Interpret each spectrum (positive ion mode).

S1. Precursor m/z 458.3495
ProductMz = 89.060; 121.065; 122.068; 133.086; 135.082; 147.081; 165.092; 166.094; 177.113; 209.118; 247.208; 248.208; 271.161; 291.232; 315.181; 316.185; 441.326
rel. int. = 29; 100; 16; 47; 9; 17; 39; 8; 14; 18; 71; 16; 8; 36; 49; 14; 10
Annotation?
Fragments with one fitting formula: 121.065 C8H9O+, 89.060 C4H9O2+. Often a marker: 89.060 (polyethylene glycol unit); isomers are possible. Eluted at 7.7 min.

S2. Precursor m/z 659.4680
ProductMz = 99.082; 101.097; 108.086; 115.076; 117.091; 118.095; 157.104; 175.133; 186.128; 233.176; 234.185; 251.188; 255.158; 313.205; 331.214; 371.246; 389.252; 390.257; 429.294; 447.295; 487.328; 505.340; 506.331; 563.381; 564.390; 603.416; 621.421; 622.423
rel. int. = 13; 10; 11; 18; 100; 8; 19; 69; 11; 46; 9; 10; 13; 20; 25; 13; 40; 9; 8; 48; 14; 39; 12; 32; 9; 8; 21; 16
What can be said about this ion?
Fragments with one fitting formula: 117.091 C6H13O2+, 115.076 C6H11O2+. Eluted at 9.3 min.

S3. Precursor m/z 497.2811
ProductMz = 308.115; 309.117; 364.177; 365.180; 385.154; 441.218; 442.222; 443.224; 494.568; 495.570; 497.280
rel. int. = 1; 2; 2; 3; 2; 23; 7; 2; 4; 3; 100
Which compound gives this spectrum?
Tentatively bis(2,4-ditert-butylphenyl) hydrogen phosphate, CC(C)(C)c1ccc(OP(=O)(O)Oc2ccc(C(C)(C)C)cc2C(C)(C)C)c(C(C)(C)C)c1 (C28H43O4P, [M+Na]+). This ion alone may not settle the call. Eluted at 8.3 min.
Peak formulas, by exact mass: m/z 497.280 precursor; m/z 441.218 C24H35NaO4P+; m/z 385.154 C20H27NaO4P+

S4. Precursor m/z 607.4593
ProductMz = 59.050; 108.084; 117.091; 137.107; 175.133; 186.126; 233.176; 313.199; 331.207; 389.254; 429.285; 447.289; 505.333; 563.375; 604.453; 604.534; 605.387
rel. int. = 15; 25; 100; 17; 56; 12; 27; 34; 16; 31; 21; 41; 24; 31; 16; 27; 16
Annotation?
Fragments with one fitting formula: 137.107 C8H13N2+, 117.091 C6H13O2+. Eluted at 8.9 min.

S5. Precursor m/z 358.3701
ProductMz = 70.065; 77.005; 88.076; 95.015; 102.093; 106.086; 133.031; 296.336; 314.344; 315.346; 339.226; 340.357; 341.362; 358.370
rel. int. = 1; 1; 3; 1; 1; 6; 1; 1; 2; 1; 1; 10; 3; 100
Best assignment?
Formula candidates: C22H48NO2+ 0.73. Top candidate: [M+H]+ of C22H47NO2. If C22H48NO2+: fragment formulas: 340.357 C22H46NO+, 106.086 C4H12NO2+, 88.076 C4H10NO+, 70.065 C4H8N+. Eluted at 7.8 min.

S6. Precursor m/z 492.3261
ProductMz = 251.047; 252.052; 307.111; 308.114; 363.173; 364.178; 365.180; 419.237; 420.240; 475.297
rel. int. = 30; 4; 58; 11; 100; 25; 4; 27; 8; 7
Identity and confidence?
Tentatively bis(2,4-ditert-butylphenyl) hydrogen phosphate, CC(C)(C)c1ccc(OP(=O)(O)Oc2ccc(C(C)(C)C)cc2C(C)(C)C)c(C(C)(C)C)c1 (C28H43O4P, [M+NH4]+). Class: Organic phosphoric acids and derivatives. Eluted at 8.3 min.
Possible structures for C28H43O4P [M+NH4]+ (probability): 0.64 bis(2,4-ditert-butylphenyl) hydrogen phosphate, CC(C)(C)c1ccc(OP(=O)(O)Oc2ccc(C(C)(C)C)cc2C(C)(C)C)c(C(C)(C)C)c1; 0.04 bis(2,6-ditert-butylphenyl) hydrogen phosphate, CC(C)(C)c1cccc(C(C)(C)C)c1OP(=O)(O)Oc1c(C(C)(C)C)cccc1C(C)(C)C; 0.03 bis(3,5-ditert-butylphenyl) hydrogen phosphate, CC(C)(C)c1cc(OP(=O)(O)Oc2cc(C(C)(C)C)cc(C(C)(C)C)c2)cc(C(C)(C)C)c1; 0.29 something else
Peak formulas, by exact mass: m/z 475.297 C28H44O4P+; m/z 419.237 C24H36O4P+; m/z 363.173 C20H28O4P+; m/z 251.047 C12H12O4P+

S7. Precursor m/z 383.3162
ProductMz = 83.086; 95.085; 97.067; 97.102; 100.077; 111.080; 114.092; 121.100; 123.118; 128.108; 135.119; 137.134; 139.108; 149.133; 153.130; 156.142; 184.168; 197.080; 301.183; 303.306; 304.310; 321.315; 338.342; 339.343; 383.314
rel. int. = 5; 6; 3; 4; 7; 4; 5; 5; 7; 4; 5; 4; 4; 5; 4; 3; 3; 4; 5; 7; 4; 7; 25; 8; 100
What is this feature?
Fragments with one fitting formula: 149.133 C11H17+, 97.102 C7H13+, 95.085 C7H11+, 83.086 C6H11+. Eluted at 9.0 min.

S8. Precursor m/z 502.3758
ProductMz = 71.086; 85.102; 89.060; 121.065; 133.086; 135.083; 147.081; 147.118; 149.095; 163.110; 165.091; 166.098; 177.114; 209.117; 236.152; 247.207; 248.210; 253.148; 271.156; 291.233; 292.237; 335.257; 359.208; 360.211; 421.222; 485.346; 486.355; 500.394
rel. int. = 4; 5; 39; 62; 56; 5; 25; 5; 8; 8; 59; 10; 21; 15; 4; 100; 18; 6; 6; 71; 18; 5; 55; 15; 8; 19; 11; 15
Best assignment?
Composition C27H52NO7+; not identified further. Class: Benzene and substituted derivatives. Eluted at 7.7 min.
Peak formulas, by exact mass: m/z 485.346 C27H49O7+; m/z 359.208 C18H31O7+; m/z 209.117 C12H17O3+; m/z 165.091 C10H13O2+; m/z 149.095 C10H13O+; m/z 147.081 C10H11O+; m/z 121.065 C8H9O+; m/z 85.102 C6H13+; m/z 71.086 C5H11+

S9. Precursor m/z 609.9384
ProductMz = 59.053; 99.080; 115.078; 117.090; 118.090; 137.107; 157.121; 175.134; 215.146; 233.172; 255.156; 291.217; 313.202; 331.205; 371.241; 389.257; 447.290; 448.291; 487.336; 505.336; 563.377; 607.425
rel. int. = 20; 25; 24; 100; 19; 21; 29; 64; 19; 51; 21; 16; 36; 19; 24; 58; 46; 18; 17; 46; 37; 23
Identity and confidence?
Fragments with one fitting formula: 137.107 C8H13N2+, 99.080 C6H11O+. Eluted at 8.9 min.

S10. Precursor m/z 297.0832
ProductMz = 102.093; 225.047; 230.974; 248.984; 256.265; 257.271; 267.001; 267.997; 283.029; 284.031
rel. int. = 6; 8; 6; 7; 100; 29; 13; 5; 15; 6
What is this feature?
Likely metal adduct ion. Eluted at 8.3 min.

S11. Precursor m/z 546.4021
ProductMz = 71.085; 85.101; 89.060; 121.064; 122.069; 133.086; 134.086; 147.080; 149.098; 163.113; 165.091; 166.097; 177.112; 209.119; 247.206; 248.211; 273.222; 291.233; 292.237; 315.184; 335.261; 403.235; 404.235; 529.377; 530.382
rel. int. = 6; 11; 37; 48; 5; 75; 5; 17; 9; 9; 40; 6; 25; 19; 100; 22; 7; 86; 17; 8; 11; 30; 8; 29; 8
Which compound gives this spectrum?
Tentatively CCCCCCCCCc1ccc(OCCOCCOCCOCCOCCOCCOCCO)cc1 or a related isomer (C29H52O8, [M+NH4]+). Class: Benzene and substituted derivatives. Eluted at 7.7 min.
Possible structures for C29H52O8 [M+NH4]+ (probability): 0.22 CCCCCCCCCc1ccc(OCCOCCOCCOCCOCCOCCOCCO)cc1; 0.18 CCCCCCC(C)(C)c1ccc(OCCOCCOCCOCCOCCOCCOCCO)cc1; 0.60 something else
Peak formulas, by exact mass: m/z 291.233 C19H31O2+; m/z 273.222 C19H29O+; m/z 247.206 C17H27O+; m/z 209.119 C15H15N+•; m/z 165.091 C10H13O2+; m/z 147.080 C10H11O+; m/z 121.064 C8H9O+; m/z 85.101 C6H13+; m/z 71.085 C5H11+

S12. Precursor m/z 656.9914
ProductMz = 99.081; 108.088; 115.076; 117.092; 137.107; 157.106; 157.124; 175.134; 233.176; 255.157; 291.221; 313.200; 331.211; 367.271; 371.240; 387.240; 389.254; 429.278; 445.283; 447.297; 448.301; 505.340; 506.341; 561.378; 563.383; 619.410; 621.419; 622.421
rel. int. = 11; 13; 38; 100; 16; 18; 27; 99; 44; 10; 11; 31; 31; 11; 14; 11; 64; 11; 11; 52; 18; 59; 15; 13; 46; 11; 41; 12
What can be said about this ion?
Fragments with one fitting formula: 137.107 C8H13N2+, 115.076 C6H11O2+, 99.081 C6H11O+. Eluted at 9.3 min.

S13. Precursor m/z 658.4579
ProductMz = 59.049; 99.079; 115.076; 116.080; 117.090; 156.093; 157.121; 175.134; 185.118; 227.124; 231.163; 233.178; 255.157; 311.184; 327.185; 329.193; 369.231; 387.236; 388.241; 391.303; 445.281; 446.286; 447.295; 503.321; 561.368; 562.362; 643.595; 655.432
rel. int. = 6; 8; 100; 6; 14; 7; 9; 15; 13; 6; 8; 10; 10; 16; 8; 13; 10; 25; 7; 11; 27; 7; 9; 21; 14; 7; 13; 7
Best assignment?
Fragments with one fitting formula: 115.076 C6H11O2+, 59.049 C3H7O+. Eluted at 9.4 min.

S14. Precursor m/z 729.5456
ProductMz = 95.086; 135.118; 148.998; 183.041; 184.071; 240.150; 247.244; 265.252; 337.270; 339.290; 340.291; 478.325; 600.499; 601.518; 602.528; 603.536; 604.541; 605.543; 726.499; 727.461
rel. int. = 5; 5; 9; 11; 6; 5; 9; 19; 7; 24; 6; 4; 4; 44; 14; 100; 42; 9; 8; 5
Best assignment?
C41H78O8P+; most likely C41H77O8P as [M+H]+. No structure assigned. Class: Glycerophospholipids. Eluted at 8.8 min.
Possible structures for C41H77O8P [M+H]+ (probability): 0.30 CCCCCCCCC=CCCCCCCCC(=O)OCC(COP(=O)(O)OCC)OC(=O)CCCCCCCC=CCCCCCCCC; 0.07 CCCCCCCCC=CCCCCCCCC(=O)OCC(COP(=O)(OC)OC)OC(=O)CCCCCCCC=CCCCCCCCC; 0.05 CCCCCCCC=CCCCCCCCC(=O)OCC(COP(=O)(O)OCC)OC(=O)CCCCCCCC=CCCCCCCCCC; 0.58 something else
Peak formulas, by exact mass: m/z 603.536 C39H71O4+; m/z 602.528 C39H70O4+•; m/z 601.518 C39H69O4+; m/z 339.290 C21H39O3+; m/z 265.252 C18H33O+; m/z 183.041 C5H12O5P+; m/z 95.086 C7H11+

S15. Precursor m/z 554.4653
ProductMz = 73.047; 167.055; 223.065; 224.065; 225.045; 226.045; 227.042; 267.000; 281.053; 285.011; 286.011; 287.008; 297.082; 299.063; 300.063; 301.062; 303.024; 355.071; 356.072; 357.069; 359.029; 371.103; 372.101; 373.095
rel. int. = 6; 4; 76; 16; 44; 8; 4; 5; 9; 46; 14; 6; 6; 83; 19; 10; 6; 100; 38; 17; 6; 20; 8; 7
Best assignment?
Likely siloxane background ion. Eluted at 9.0 min.

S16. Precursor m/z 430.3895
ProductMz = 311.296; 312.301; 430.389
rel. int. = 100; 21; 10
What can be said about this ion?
Tentatively bis(2-hydroxyethyl)-methyl-(2-octadecanoyloxyethyl)azanium, CCCCCCCCCCCCCCCCCC(=O)OCC[N+](C)(CCO)CCO or a related isomer (C25H52NO4, [M]+). Eluted at 8.0 min.
Possible structures (probability): 0.62 bis(2-hydroxyethyl)-methyl-(2-octadecanoyloxyethyl)azanium, CCCCCCCCCCCCCCCCCC(=O)OCC[N+](C)(CCO)CCO as [M]+; 0.04 2-(2-prop-2-enoxyethoxy)ethyl octadecanoate, C=CCOCCOCCOC(=O)CCCCCCCCCCCCCCCCC as [M+NH4]+; 0.03 2-[2-[2-(methylamino)ethoxy]ethoxy]ethyl octadecanoate, CCCCCCCCCCCCCCCCCC(=O)OCCOCCOCCNC as [M+H]+; 0.31 something else
Peak formulas, by exact mass: m/z 430.389 precursor; m/z 311.296 C20H39O2+

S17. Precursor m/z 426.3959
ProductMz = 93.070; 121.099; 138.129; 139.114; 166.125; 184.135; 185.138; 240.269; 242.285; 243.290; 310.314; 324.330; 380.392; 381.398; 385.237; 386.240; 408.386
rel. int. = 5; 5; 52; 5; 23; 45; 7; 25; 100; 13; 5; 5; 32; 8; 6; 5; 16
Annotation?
Neutral losses: H2O to 408.386, CH2O2 to 380.392. Fragments with one fitting formula: 93.070 C7H9+. Eluted at 9.2 min.

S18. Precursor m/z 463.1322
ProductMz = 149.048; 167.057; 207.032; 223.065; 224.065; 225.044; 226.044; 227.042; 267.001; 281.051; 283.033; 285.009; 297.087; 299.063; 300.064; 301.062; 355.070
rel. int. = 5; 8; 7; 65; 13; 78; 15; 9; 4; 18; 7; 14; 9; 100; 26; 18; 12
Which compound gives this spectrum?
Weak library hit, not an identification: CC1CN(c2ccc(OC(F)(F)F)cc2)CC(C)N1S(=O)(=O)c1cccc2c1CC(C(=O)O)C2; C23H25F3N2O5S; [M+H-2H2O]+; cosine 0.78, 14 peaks. Eluted at 8.3 min.

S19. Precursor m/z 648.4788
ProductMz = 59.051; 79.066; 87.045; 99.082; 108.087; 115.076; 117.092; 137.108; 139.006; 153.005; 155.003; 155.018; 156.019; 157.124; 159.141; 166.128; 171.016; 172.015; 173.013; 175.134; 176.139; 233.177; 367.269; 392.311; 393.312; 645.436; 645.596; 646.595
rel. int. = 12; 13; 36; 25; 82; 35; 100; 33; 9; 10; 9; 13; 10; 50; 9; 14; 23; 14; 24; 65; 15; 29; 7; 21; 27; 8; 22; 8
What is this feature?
Fragments with one fitting formula: 117.092 C6H13O2+, 115.076 C6H11O2+, 87.045 C4H7O2+. Eluted at 9.3 min.

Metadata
MS platform: maXis
Run type: blank
Method: C18 RP-UHPLC positive maXis
Study: GFOP - Food - Plate16 fruit/veg
MassIVE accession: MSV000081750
